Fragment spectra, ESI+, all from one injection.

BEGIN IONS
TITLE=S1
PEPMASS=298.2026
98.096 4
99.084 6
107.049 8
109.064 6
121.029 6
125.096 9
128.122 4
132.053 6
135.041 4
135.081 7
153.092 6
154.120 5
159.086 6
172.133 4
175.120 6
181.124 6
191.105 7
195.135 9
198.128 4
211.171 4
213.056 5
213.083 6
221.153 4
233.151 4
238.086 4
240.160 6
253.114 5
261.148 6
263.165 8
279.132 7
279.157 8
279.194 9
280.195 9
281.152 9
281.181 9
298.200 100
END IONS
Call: Composition C16H28NO4+; not identified further. A better scan would help confirm this. tR 212 s.

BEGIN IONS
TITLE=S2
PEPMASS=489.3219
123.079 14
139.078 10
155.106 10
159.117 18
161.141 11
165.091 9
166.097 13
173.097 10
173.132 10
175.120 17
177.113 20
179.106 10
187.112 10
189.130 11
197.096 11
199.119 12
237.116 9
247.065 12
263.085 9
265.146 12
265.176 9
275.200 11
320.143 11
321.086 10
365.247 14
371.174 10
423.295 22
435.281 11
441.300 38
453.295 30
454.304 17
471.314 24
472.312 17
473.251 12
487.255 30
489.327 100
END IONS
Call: Best ion formula, uncertain: C29H45O6+. A better scan would help confirm this. tR 212 s.

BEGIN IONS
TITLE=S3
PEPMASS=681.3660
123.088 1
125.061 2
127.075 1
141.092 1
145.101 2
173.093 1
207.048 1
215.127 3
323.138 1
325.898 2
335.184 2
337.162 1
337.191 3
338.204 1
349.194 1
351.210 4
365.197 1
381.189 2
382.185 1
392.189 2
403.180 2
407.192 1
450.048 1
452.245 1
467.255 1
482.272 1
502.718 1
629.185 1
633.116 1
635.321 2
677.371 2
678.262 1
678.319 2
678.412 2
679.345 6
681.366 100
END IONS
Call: Small ions: 145.101 C11H13+, 127.075 C7H11O2+. Formula: undetermined. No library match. tR 214 s.

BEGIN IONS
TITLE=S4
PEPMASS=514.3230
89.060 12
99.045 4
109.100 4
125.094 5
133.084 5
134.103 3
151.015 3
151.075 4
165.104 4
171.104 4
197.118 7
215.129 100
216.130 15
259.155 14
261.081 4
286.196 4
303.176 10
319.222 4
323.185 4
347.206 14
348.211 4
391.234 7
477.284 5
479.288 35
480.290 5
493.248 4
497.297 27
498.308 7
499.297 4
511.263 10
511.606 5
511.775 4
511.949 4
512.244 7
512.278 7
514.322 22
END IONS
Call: Best ion formula, uncertain: C23H48NO11+. This ion alone may not settle the call. tR 214 s.

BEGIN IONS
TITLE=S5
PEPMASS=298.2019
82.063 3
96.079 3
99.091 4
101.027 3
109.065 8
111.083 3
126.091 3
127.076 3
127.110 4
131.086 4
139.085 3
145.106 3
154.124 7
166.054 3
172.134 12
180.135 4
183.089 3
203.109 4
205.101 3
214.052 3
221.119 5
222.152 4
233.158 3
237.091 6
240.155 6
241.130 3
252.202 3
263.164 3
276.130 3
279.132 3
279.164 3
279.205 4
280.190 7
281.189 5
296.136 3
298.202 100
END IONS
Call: Best ion formula, uncertain: C16H28NO4+. tR 214 s.

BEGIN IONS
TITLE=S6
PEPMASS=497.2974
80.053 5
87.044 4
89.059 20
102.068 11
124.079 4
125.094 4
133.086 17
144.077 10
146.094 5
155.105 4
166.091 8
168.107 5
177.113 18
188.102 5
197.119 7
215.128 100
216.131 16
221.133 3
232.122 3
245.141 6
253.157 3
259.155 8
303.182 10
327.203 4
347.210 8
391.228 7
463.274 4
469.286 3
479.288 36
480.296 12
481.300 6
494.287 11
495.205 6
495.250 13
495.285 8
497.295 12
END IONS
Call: Best ion formula, uncertain: C23H45O11+. A better scan would help confirm this. tR 215 s.
Annotated peaks: 89.059 C4H9O2+; 133.086 C6H13O3+; 215.128 C11H19O4+; 497.295 precursor
Structure candidates for C23H44O11 [M+H]+, most likely first: C#CCOCCOCCOCCOCCOCCOCCOCCOCCOCCOCCO 0.13; something else 0.87

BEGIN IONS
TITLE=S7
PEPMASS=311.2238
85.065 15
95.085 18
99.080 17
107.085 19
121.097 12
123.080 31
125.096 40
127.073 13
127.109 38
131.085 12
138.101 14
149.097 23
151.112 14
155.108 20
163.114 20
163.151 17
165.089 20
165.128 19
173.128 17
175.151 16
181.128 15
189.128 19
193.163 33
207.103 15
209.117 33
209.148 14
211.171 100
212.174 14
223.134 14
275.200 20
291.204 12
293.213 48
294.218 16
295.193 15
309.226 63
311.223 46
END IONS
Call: Precursor loses H2O to 293.213. Small ions: 151.112 C10H15O+, 107.085 C8H11+, 95.085 C7H11+, 85.065 C5H9O+. Formula: undetermined. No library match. tR 216 s.

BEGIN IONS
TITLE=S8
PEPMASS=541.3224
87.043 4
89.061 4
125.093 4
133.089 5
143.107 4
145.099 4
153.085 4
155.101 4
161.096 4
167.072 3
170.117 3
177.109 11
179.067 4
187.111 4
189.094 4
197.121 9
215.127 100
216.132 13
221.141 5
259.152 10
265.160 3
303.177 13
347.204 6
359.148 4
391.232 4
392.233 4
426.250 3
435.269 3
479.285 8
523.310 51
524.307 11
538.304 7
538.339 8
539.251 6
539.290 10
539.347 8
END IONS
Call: Best ion formula, uncertain: C25H49O12+. A better scan would help confirm this. tR 217 s.
Annotated peaks: 215.127 C11H19O4+; 259.152 C13H23O5+; 347.204 C17H31O7+; 479.285 C23H43O10+; 523.310 C25H47O11+
Structure candidates for C25H48O12 [M+H]+, most likely first: C#CCOCCOCCOCCOCCOCCOCCOCCOCCOCCOCCOCCO 0.10; something else 0.90
